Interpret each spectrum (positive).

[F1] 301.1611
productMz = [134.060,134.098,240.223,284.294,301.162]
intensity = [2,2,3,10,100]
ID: Tentative composition C13H26NaO6+. Another ion of the same compound would help confirm this. Eluted at 637 s.

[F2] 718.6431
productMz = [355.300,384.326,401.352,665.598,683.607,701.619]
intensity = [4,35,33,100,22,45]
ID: C44H84N3O4+; most likely C44H80N2O4 as [M+NH4]+. No structure assigned. Estimated probability 0.72. Eluted at 637 s.
Ranked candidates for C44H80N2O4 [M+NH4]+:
  0.30 CCCCCCC(O)CCCCCCCCCCC(=O)NCc1cccc(CNC(=O)CCCCCCCCCCC(O)CCCCCC)c1
  0.08 CCCCCCC(O)CCCCCCCCCCC(=O)NCc1ccc(CNC(=O)CCCCCCCCCCC(O)CCCCCC)cc1
  0.62 none of these
Peaks:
  m/z 701.619 C44H81N2O4+ (loss of NH3)
  m/z 683.607 C44H79N2O3+ (loss of H2O + NH3)
  m/z 665.598 C44H77N2O2+ (loss of 2 H2O + NH3)
  m/z 401.352 C26H45N2O+
  m/z 384.326 C26H42NO+
  m/z 355.300 C25H39O+

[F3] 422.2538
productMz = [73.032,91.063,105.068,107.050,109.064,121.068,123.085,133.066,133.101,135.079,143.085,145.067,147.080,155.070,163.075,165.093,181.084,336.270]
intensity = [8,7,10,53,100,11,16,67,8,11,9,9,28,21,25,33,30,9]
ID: Tentative composition C23H36NO6+. Estimated probability 0.77. Eluted at 639 s.
Peaks:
  m/z 163.075 C10H11O2+
  m/z 155.070 C8H11O3+
  m/z 147.080 C10H11O+
  m/z 143.085 C11H11+
  m/z 133.101 C10H13+
  m/z 133.066 C9H9O+
  m/z 109.064 C7H9O+
  m/z 107.050 C7H7O+

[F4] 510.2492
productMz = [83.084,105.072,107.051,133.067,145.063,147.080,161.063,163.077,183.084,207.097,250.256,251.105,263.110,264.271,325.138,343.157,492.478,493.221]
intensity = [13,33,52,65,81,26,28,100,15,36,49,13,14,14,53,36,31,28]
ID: Tentative composition C29H36NO7+. Another ion of the same compound would help confirm this. Much of the strong signal is not assigned to this ion. Eluted at 639 s.

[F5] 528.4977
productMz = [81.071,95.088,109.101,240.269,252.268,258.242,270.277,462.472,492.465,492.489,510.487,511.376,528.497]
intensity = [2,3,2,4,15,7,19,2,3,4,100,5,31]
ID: Tentatively the lipid Cer 32:0;O3 (C32H65NO4, [M+H]+). Estimated probability 0.59. Eluted at 639 s.
Peaks:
  m/z 528.497 precursor
  m/z 510.487 C32H64NO3+ (loss of H2O)
  m/z 258.242 C15H32NO2+
  m/z 252.268 C17H34N+
  m/z 240.269 C16H34N+

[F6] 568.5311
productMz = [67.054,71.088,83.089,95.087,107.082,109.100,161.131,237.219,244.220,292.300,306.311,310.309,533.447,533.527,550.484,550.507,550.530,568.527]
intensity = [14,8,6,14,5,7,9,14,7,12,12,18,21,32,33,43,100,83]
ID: Tentative composition C35H70NO4+. A better scan would help confirm this. Eluted at 640 s.

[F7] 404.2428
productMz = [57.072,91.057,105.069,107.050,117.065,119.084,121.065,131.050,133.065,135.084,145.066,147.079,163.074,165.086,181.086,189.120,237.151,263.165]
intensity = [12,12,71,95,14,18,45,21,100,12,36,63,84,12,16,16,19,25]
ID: C23H34NO5+; most likely C23H33NO5 as [M+H]+. No structure assigned. Estimated probability 0.88. Eluted at 641 s.
Peaks:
  m/z 263.165 C16H23O3+
  m/z 237.151 C17H19N+•
  m/z 181.086 C10H13O3+
  m/z 145.066 C10H9O+
  m/z 133.065 C9H9O+
  m/z 121.065 C8H9O+
  m/z 107.050 C7H7O+
  m/z 105.069 C8H9+

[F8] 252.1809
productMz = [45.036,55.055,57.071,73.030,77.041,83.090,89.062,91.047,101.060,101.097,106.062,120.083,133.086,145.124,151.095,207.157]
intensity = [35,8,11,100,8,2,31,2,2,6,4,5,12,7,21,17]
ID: Composition C11H26NO5+; not identified further. Another ion of the same compound would help confirm this. Much of the strong signal is not assigned to this ion. Eluted at 642 s.

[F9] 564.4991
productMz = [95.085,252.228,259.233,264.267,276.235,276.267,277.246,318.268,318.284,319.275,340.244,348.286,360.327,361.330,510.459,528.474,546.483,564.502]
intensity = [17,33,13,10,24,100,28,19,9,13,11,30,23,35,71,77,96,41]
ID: Tentative composition C35H66NO4+. A better scan would help confirm this. Eluted at 644 s.

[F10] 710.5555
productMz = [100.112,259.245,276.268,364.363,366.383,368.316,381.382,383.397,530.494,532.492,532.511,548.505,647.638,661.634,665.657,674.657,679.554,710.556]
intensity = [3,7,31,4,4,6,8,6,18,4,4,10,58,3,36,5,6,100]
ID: Composition C41H76NO8+; not identified further. Eluted at 644 s.

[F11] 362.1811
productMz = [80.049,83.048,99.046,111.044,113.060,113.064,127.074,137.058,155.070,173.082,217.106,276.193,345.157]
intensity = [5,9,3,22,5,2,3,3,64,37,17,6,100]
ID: [M+NH4]+ of C16H24O8; best candidate, uncertain: 1,4,11,14-tetraoxacycloicosane-5,10,15,20-tetrone, O=C1CCCCC(=O)OCCOC(=O)CCCCC(=O)OCCO1. Estimated probability 0.53. Eluted at 644 s.
Ranked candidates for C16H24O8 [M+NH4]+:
  0.53 1,4,11,14-tetraoxacycloicosane-5,10,15,20-tetrone, O=C1CCCCC(=O)OCCOC(=O)CCCCC(=O)OCCO1
  0.03 1,6,11,16-tetraoxacycloicosane-2,5,12,15-tetrone, O=C1CCC(=O)OCCCCOC(=O)CCC(=O)OCCCCO1
  0.44 none of these
Peaks:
  m/z 345.157 C16H25O8+ (loss of NH3)
  m/z 217.106 C10H17O5+
  m/z 155.070 C8H11O3+
  m/z 113.060 C6H9O2+
  m/z 111.044 C6H7O2+
  m/z 83.048 C5H7O+

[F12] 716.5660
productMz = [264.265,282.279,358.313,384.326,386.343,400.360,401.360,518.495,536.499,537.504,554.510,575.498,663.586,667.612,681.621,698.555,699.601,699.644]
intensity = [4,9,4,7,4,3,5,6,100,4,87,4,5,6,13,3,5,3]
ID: Composition C40H78NO9+; not identified further. A better scan would help confirm this. Estimated probability 0.93. Eluted at 646 s.
Peaks:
  m/z 536.499 C38H64O+•
  m/z 518.495 C34H64NO2+
  m/z 386.343 C26H44NO+
  m/z 384.326 C26H42NO+
  m/z 282.279 C18H36NO+

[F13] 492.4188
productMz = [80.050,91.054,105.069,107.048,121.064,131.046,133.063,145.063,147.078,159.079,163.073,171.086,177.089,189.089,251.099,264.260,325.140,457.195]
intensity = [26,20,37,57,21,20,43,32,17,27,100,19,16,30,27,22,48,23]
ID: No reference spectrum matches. No formula scored well. Low-mass fragments fit 91.054 C7H7+, 80.050 C5H6N+. Often a marker: 91.054 (benzyl or tropylium); isomers are possible. Eluted at 647 s.

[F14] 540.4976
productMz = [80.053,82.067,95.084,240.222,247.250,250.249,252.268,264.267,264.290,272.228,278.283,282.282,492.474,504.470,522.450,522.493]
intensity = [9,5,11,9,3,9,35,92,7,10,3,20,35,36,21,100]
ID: Tentative composition C33H66NO4+. A better scan would help confirm this. Eluted at 647 s.

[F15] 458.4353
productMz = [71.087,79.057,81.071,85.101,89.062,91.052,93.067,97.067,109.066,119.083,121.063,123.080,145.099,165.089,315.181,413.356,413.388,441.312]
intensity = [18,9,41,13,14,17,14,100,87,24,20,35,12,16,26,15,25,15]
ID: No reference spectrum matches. No formula scored well. Low-mass fragments fit 85.101 C6H13+. Eluted at 649 s.

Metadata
Source given for the study: unidentified soil organisms
Mass spectrometer: TripleTOF 5600
Material: soil
Method: positive mode, TripleTOF 5600
Study: Nitrogen deposition soil samples
